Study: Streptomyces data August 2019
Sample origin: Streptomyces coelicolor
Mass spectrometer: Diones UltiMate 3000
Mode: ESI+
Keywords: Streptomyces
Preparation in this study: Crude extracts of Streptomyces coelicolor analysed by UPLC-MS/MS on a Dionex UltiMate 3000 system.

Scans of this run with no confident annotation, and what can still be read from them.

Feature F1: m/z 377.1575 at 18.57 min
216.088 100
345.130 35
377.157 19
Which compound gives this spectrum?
Tentatively COC(=O)NC(CCc1c(C)nc2n(C)c3nc[nH]c3c(=O)n12)C(=O)OC (C16H20N6O5, [M+H]+). A better scan would help confirm this. (p = 0.69).
Candidates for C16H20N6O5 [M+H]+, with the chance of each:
- COC(=O)NC(CCc1c(C)nc2n(C)c3nc[nH]c3c(=O)n12)C(=O)OC: 0.69
- something else: 0.31

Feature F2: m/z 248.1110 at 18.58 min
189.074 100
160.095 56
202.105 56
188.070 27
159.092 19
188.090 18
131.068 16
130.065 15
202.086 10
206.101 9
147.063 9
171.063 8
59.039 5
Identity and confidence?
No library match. No confident formula. Precursor loses CH2O2 to 202.105, C2H4O2 to 188.090. Low-mass fragments fit 130.065 C9H8N+. Possible markers: 130.065 (indole methylene).

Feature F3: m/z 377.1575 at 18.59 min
216.088 100
345.130 30 C15H17N6O4+ (CH4O lost)
377.156 19 C16H21N6O5+ precursor
Annotation?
C16H21N6O5+; most likely C16H20N6O5 as [M+H]+. No structure assigned. (p = 0.72).
Candidates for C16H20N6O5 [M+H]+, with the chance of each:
- COC(=O)NC(CCc1c(C)nc2n(C)c3nc[nH]c3c(=O)n12)C(=O)OC: 0.46
- something else: 0.54
